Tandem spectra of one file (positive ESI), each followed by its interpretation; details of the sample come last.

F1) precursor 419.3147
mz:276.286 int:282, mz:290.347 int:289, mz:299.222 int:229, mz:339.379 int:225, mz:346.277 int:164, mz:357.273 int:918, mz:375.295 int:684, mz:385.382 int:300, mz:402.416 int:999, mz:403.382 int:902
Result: Best ion formula, uncertain: C26H43O4+. Much of the strong signal is not assigned to this ion. Retention 2.6 min.

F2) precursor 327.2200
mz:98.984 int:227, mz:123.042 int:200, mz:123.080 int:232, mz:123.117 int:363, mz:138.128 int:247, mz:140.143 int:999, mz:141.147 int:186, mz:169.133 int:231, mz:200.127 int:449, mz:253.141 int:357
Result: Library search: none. No formula scored well. Small ions: 140.143 C9H18N+, 138.128 C9H16N+, 123.117 C9H15+. Retention 5.9 min.

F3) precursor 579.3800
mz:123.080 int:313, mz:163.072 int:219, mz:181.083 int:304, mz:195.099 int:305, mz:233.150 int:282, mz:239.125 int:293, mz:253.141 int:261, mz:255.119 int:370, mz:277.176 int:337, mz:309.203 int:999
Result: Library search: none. No formula scored well. Retention 5.9 min.

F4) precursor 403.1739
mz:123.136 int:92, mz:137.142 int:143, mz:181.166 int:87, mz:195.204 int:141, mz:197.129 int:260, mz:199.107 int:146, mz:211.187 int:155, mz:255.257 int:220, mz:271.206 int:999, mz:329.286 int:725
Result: Best ion formula, uncertain: C22H27O7+. Much of the strong signal is not assigned to this ion. Retention 3.4 min.

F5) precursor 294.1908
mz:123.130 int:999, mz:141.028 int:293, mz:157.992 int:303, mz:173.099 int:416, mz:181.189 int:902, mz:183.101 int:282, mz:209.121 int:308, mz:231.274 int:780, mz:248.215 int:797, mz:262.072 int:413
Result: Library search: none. No formula scored well. Retention 3.5 min.

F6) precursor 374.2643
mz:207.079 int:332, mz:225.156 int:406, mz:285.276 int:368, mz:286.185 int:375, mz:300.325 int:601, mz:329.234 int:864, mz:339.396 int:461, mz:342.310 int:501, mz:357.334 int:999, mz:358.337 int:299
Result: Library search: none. No formula scored well. Retention 3.4 min.

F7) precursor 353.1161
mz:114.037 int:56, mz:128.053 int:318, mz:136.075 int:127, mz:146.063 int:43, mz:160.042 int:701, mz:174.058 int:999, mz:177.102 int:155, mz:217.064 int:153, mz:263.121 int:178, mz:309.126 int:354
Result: Tentatively Benzylpenicilloic acid, CC1(C)SC(C(NC(=O)Cc2ccccc2)C(=O)O)NC1C(=O)O (C16H20N2O5S, [M+H]+). Class: Carboxylic acids and derivatives. Confidence 0.69. Retention 2.7 min.
Structure candidates for C16H20N2O5S [M+H]+, most likely first: Benzylpenicilloic acid, CC1(C)SC(C(NC(=O)Cc2ccccc2)C(=O)O)NC1C(=O)O (0.69) | CC1(C)C(C(=O)O)N2C(=O)C(NC(=O)Cc3ccccc3)C2[SH]1O (0.07) | not listed (0.24)
Assigned peaks: 309.126 C15H21N2O3S+ (loss of CO2) | 263.121 C14H19N2OS+ (loss of C2H2O4) | 217.064 C8H13N2O3S+ | 177.102 C10H13N2O+ | 174.058 C7H12NO2S+ | 160.042 C6H10NO2S+ | 146.063 C6H12NOS+ | 136.075 C8H10NO+ | 128.053 C6H10NS+ | 114.037 C5H8NS+

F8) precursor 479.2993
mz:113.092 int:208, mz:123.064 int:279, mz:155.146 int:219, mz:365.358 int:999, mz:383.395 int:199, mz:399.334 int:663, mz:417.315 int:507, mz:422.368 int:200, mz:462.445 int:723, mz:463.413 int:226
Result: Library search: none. No formula scored well. Mass differences fit HPO3 to 399.334. Retention 5.5 min.

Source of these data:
Sample origin: Homo sapiens
MS platform: LTQ Orbitrap Velos
Material: primary human airway epithelial cells
Method: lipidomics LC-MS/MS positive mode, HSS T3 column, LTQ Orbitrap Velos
Time: 12 h
Treatment: mock infection
Study: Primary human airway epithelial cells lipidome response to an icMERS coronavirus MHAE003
